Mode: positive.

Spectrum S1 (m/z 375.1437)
(157.101;34) "C12H13+" / (225.129;31) "C16H17O+" / (227.107;32) "C15H15O2+" / (267.138;39) "C18H19O2+" / (271.134;43) "C17H19O3+" / (285.113;31) "C17H17O4+ loss of C3H6O3" / (285.149;46) "C18H21O3+ loss of C2H2O4" / (295.134;44) "C19H19O3+ loss of CH4O4" / (313.108;33) "C18H17O5+ loss of C2H6O2" / (313.144;80) "C19H21O4+ loss of CH2O3" / (331.155;83) "C19H23O5+ loss of CO2" / (341.139;41) / (359.112;38) "C19H19O7+ loss of CH4" / (359.151;100)
Annotation: Best ion formula, uncertain: C20H23O7+. This ion alone may not settle the call. (p = 0.68). Retention 350 s.

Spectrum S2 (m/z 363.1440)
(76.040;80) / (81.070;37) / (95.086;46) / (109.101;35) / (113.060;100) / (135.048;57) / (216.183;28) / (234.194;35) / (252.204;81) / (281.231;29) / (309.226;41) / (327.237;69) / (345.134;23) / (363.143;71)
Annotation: Best ion formula, uncertain: C19H23O7+. Possibly formed in the source. Retention 356 s.

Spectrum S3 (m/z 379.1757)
(185.072;51) / (227.107;30) "C15H15O2+" / (231.078;100) / (241.123;29) "C16H17O2+" / (269.118;39) "C17H17O3+" / (287.128;43) "C17H19O4+ loss of C3H8O3" / (297.150;26) "C19H21O3+ loss of CH6O4" / (315.124;53) "C18H19O5+ loss of C2H8O2" / (315.160;35) "C19H23O4+ loss of CH2O2 + H2O" / (333.135;40) "C18H21O6+ loss of C2H6O" / (343.155;27) "C20H23O5+ loss of 2 H2O" / (361.129;51) / (361.168;41) / (379.178;68) "C20H27O7+ precursor"
Annotation: C20H27O7+; most likely C20H26O7 as [M+H]+. No structure assigned. (p = 0.92). Retention 327 s.

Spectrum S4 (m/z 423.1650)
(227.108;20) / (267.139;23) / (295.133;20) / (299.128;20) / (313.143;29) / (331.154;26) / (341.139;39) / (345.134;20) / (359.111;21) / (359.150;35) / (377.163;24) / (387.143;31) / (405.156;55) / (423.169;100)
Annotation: Neutral losses: 2 H2O to 387.143, CH2O2 + H2O to 359.150. Formula: undetermined. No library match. Retention 329 s.

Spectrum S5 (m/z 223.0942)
(107.086;9) "C8H11+" / (121.101;7) "C9H13+" / (123.081;6) "C8H11O+" / (135.081;7) "C9H11O+ loss of CH5NaO3" / (135.117;6) / (145.101;6) / (149.096;6) "C10H13O+ loss of H3NaO3" / (159.117;9) / (163.076;7) "C10H11O2+ loss of H5NaO2" / (163.112;13) / (177.091;8) / (177.128;14) / (205.122;18) / (223.095;100) "C10H16NaO4+ precursor"
Annotation: Best ion formula, uncertain: C10H16NaO4+. (p = 0.59). Retention 391 s.

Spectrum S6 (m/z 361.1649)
(157.102;11) "C12H13+" / (169.102;12) "C13H13+" / (173.096;14) "C12H13O+" / (227.107;10) "C15H15O2+" / (255.138;11) "C17H19O2+" / (269.154;18) "C18H21O2+ loss of C2H4O4" / (283.134;11) "C18H19O3+ loss of C2H6O3" / (297.113;11) "C18H17O4+ loss of C2H8O2" / (297.149;22) "C19H21O3+ loss of CH2O2 + H2O" / (315.123;14) "C18H19O5+ loss of C2H6O" / (315.160;29) "C19H23O4+ loss of CH2O2" / (325.144;13) "C20H21O4+ loss of 2 H2O" / (343.156;29) "C20H23O5+ loss of H2O" / (361.165;100) "C20H25O6+ precursor"
Annotation: C20H25O6+; most likely C20H24O6 as [M+H]+. No structure assigned. (p = 0.83). Retention 378 s.

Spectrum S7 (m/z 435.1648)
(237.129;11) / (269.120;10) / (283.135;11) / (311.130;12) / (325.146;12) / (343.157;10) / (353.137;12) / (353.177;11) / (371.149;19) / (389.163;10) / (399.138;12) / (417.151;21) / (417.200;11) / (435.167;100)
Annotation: Best ion formula, uncertain: C22H27O9+. This scan alone may not settle the call. Retention 348 s.

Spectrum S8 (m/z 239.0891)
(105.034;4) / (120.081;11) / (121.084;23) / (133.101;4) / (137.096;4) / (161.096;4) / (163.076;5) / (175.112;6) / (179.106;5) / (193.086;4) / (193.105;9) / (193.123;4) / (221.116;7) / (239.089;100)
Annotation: Low-mass fragments fit 137.096 C9H13O+, 120.081 C8H10N+. Formula: undetermined. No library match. Retention 318 s.

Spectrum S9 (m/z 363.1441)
(157.102;14) "C12H13+" / (211.112;15) "C15H15O+" / (225.127;14) "C16H17O+" / (239.107;15) "C16H15O2+" / (253.123;18) "C17H17O2+" / (255.138;14) "C17H19O2+" / (257.118;17) "C16H17O3+" / (271.134;22) "C17H19O3+ loss of C2H4O4" / (299.129;31) "C18H19O4+ loss of CH2O2 + H2O" / (317.140;30) "C18H21O5+ loss of CH2O2" / (327.124;18) "C19H19O5+ loss of 2 H2O" / (345.135;39) / (345.173;17) / (363.144;100) "C19H23O7+ precursor"
Annotation: Ion formula C19H23O7+; adduct and structure open. Possibly formed in the source. (p = 0.99). Retention 325 s.

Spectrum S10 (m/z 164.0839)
(83.086;76) "C6H11+ loss of CH4ClNO" / (85.101;8) "C6H13+ loss of CH2ClNO" / (86.060;6) "C4H8NO+ loss of C3H7Cl" / (86.097;23) "C5H12N+ loss of C2H3ClO" / (100.024;5) / (111.081;29) / (128.107;12) "C7H14NO+ loss of HCl" / (129.091;3) / (164.084;100) "C7H15ClNO+ precursor"
Annotation: Best ion formula, uncertain: C7H15ClNO+. (p = 0.59). Retention 371 s.
Ranked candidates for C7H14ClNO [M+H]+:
7-chloroheptanamide, NC(=O)CCCCCCCl, p=12%
not listed, p=88%

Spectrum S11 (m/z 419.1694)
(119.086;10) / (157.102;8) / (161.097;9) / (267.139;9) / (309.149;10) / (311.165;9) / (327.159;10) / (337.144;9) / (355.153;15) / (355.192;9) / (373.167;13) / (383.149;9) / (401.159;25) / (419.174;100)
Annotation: Neutral losses: H2O to 401.159, 2 H2O to 383.149, CH2O2 + H2O to 355.153. Low-mass fragments fit 157.102 C12H13+, 119.086 C9H11+. Formula: undetermined. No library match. Retention 379 s.

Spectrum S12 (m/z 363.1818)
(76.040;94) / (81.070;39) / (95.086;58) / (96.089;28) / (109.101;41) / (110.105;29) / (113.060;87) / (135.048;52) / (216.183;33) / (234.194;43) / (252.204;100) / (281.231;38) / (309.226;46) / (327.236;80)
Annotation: Low-mass fragments fit 113.060 C6H9O2+, 109.101 C8H13+, 95.086 C7H11+, 81.070 C6H9+, 76.040 C2H6NO2+. Formula: undetermined. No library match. Retention 354 s.

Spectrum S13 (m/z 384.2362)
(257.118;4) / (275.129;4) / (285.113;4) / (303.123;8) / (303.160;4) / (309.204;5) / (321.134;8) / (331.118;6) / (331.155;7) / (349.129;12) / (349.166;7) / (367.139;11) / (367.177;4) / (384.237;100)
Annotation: Ion formula C18H35NNaO6+; adduct and structure open. This ion alone may not settle the call. Retention 342 s.

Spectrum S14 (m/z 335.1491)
(171.117;18) "C13H15+" / (183.117;20) "C14H15+" / (187.112;19) "C13H15O+" / (201.092;18) "C13H13O2+" / (225.128;19) "C16H17O+" / (229.122;29) "C15H17O2+" / (243.139;25) "C16H19O2+ loss of C2H4O4" / (271.134;44) "C17H19O3+ loss of CH2O2 + H2O" / (275.129;18) "C16H19O4+ loss of C2H4O2" / (289.145;30) "C17H21O4+ loss of CH2O2" / (299.129;23) "C18H19O4+ loss of 2 H2O" / (317.103;20) / (317.141;43) / (335.150;100) "C18H23O6+ precursor"
Annotation: C18H23O6+; most likely C18H22O6 as [M+H]+. No structure assigned. (p = 0.87). Retention 329 s.

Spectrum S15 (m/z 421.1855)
(109.065;17) "C7H9O+" / (255.139;20) "C17H19O2+" / (283.170;17) "C19H23O2+" / (297.149;25) "C19H21O3+" / (311.165;22) "C20H23O3+" / (329.138;16) "C19H21O5+ loss of C3H8O3" / (339.160;31) "C21H23O4+ loss of CH6O4" / (357.134;17) "C20H21O6+ loss of C2H8O2" / (357.172;37) / (375.186;19) / (385.164;29) "C22H25O6+ loss of 2 H2O" / (403.137;18) / (403.181;45) / (421.187;100) "C22H29O8+ precursor"
Annotation: C22H29O8+; most likely C22H28O8 as [M+H]+. No structure assigned. (p = 0.89). Retention 377 s.

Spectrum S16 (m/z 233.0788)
(95.086;3) "C7H11+" / (105.070;4) "C8H9+" / (111.044;3) "C6H7O2+" / (115.075;3) "C6H11O2+" / (123.081;16) "C8H11O+" / (129.055;2) "C6H9O3+" / (133.065;2) "C9H9O+" / (143.070;3) "C7H11O3+ loss of C4H3NaO" / (145.101;2) / (151.076;37) "C9H11O2+ loss of C2H3NaO2" / (161.081;4) "C7H13O4+ loss of C4HNa" / (183.102;6) / (187.112;3) / (233.079;100) "C11H14NaO4+ precursor"
Annotation: Best ion formula, uncertain: C11H14NaO4+. (p = 0.50). Retention 381 s.

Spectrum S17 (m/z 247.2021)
(97.101;5) "C7H13+" / (107.086;9) "C8H11+" / (113.060;38) "C6H9O2+" / (125.096;12) "C8H13O+" / (131.071;10) "C6H11O3+" / (133.101;4) "C10H13+" / (135.081;9) "C9H11O+" / (142.123;4) "C8H16NO+" / (153.091;9) / (170.118;100) "C9H16NO2+ loss of C3H11NO" / (201.127;4) / (202.144;25) "C10H20NO3+ loss of C2H7N" / (203.128;11) / (229.098;7)
Annotation: Best ion formula, uncertain: C12H27N2O3+. (p = 0.67). Retention 373 s.

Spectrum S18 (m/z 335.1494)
(157.101;17) "C12H13+" / (171.117;17) "C13H15+" / (187.112;18) "C13H15O+" / (215.107;19) "C14H15O2+" / (225.127;17) "C16H17O+" / (229.123;32) "C15H17O2+" / (243.138;30) "C16H19O2+ loss of C2H4O4" / (257.117;19) "C16H17O3+ loss of C2H6O3" / (271.134;40) "C17H19O3+ loss of CH2O2 + H2O" / (275.129;17) / (289.144;38) "C17H21O4+ loss of CH2O2" / (299.129;21) "C18H19O4+ loss of 2 H2O" / (317.140;48) / (335.150;100) "C18H23O6+ precursor"
Annotation: C18H23O6+; most likely C18H22O6 as [M+H]+. No structure assigned. (p = 0.75). Retention 360 s.

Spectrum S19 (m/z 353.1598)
(215.107;13) "C14H15O2+" / (229.123;18) "C15H17O2+" / (243.138;20) "C16H19O2+" / (247.133;15) "C15H19O3+" / (261.149;14) "C16H21O3+ loss of C2H4O4" / (271.134;21) "C17H19O3+ loss of CH6O4" / (275.128;12) "C16H19O4+ loss of C2H6O3" / (289.108;15) "C16H17O5+ loss of C2H8O2" / (289.144;26) "C17H21O4+ loss of CH2O2 + H2O" / (307.155;15) "C17H23O5+ loss of CH2O2" / (317.139;25) "C18H21O5+ loss of 2 H2O" / (335.112;11) / (335.150;31) / (353.159;100) "C18H25O7+ precursor"
Annotation: C18H25O7+; most likely C18H24O7 as [M+H]+. No structure assigned. (p = 0.84). Retention 346 s.
Ranked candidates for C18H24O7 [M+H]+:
CC1C(=O)OC2CC34C5CC(C(C)(C)C)C3C(O)OC4(C(=O)O5)C21O, p=6%
CC(O)C1OC(=O)CC2C1CC1OC(=O)C3(C)C(O)C4OC4C2(C)C13 (in silico), p=5%
not listed, p=89%

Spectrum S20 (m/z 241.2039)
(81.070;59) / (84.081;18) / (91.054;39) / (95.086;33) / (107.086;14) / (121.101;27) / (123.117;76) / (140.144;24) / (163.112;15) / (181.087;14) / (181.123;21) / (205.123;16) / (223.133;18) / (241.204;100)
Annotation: Low-mass fragments fit 140.144 C9H18N+, 84.081 C5H10N+. Formula: undetermined. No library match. Retention 390 s.

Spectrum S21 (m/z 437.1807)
(89.060;100) "C4H9O2+" / (109.065;41) "C7H9O+" / (133.086;77) "C6H13O3+" / (299.128;37) "C18H19O4+" / (313.144;35) "C19H21O4+" / (327.159;46) "C20H23O4+" / (355.156;61) "C21H23O5+ loss of CH6O4" / (373.122;39) / (373.168;58) / (383.149;34) "C22H23O6+ loss of 3 H2O" / (391.134;44) / (401.161;39) "C22H25O7+ loss of 2 H2O" / (419.133;43) / (419.179;65)
Annotation: C22H29O9+; most likely C22H28O9 as [M+H]+. No structure assigned. Likely class: Prenol lipids. (p = 0.84). Retention 339 s.

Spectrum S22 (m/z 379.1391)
(227.107;18) "C15H15O2+" / (241.123;19) "C16H17O2+" / (269.118;22) "C17H17O3+" / (269.153;19) / (287.129;30) "C17H19O4+ loss of C2H4O4" / (297.149;27) / (315.123;35) "C18H19O5+ loss of CH2O2 + H2O" / (315.160;35) / (333.133;29) "C18H21O6+ loss of CH2O2" / (333.171;17) / (343.155;25) / (361.128;35) "C19H21O7+ loss of H2O" / (361.166;37) / (379.137;100) "C19H23O8+ precursor"
Annotation: Ion formula C19H23O8+; adduct and structure open. (p = 0.98). Retention 340 s.

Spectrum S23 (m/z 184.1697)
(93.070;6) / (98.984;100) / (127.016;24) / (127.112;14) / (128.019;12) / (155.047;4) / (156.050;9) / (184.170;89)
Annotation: Best ion formula, uncertain: C11H22NO+. Some main peaks are unassigned, so the spectrum may be mixed. Retention 362 s.

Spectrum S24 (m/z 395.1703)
(215.108;33) "C14H15O2+" / (243.139;42) "C16H19O2+" / (257.118;43) "C16H17O3+" / (257.153;33) "C17H21O2+" / (271.133;58) "C17H19O3+" / (285.149;63) "C18H21O3+" / (303.159;33) "C18H23O4+ loss of C2H4O4" / (313.144;76) "C19H21O4+ loss of CH6O4" / (331.155;85) "C19H23O5+ loss of CH2O2 + H2O" / (341.139;33) "C20H21O5+ loss of 3 H2O" / (349.167;45) / (359.149;65) "C20H23O6+ loss of 2 H2O" / (377.162;74) / (395.170;100) "C20H27O8+ precursor"
Annotation: C20H27O8+; most likely C20H26O8 as [M+H]+. No structure assigned. (p = 0.85). Retention 358 s.

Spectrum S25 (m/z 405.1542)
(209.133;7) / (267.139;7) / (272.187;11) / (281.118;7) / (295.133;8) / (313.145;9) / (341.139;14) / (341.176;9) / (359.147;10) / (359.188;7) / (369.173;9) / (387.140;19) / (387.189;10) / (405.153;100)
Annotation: Likely metal adduct ion. (p = 0.74). Retention 366 s.

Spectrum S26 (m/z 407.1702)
(183.116;18) "C14H15+" / (255.138;20) "C17H19O2+" / (283.133;20) "C18H19O3+" / (297.150;26) "C19H21O3+" / (301.145;21) "C18H21O4+" / (315.160;24) "C19H23O4+ loss of C2H4O4" / (325.144;34) "C20H21O4+ loss of CH6O4" / (343.118;18) "C19H19O6+ loss of C2H8O2" / (343.155;41) "C20H23O5+ loss of CH2O2 + H2O" / (361.126;23) / (361.168;21) / (371.150;38) "C21H23O6+ loss of 2 H2O" / (389.164;46) / (407.171;100) "C21H27O8+ precursor"
Annotation: C21H27O8+; most likely C21H26O8 as [M+H]+. No structure assigned. (p = 0.87). Retention 342 s.

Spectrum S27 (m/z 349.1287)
(157.101;17) "C12H13+" / (215.157;20) / (229.123;20) "C15H17O2+" / (257.116;20) / (285.112;25) "C17H17O4+ loss of CH2O2 + H2O" / (285.149;29) / (303.123;31) "C17H19O5+ loss of CH2O2" / (303.160;19) / (313.107;18) "C18H17O5+ loss of 2 H2O" / (313.144;23) / (317.195;44) / (331.119;33) "C18H19O6+ loss of H2O" / (331.156;39) / (349.127;100) "C18H21O7+ precursor"
Annotation: C18H21O7+; most likely C18H20O7 as [M+H]+. No structure assigned. (p = 0.78). Retention 324 s.

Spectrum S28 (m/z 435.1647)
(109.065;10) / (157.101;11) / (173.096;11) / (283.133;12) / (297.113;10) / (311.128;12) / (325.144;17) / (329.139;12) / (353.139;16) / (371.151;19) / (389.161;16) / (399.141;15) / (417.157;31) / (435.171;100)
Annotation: Low-mass fragments fit 157.101 C12H13+, 109.065 C7H9O+. Formula: undetermined. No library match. Retention 327 s.

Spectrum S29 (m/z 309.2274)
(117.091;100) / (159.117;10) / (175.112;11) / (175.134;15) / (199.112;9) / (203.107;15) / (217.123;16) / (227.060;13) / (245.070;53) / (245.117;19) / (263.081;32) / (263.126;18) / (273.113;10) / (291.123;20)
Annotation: Best ion formula, uncertain: C15H33O6+. Some main peaks are unassigned, so the spectrum may be mixed. Retention 356 s.

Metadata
Source given for the study: environmental samples
MS platform: Q Exactive
Extract: solid phase extraction (PPL), methanol
Material: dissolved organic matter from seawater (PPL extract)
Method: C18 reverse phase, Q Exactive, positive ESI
Study: Lab ETNP 2017 and 2018
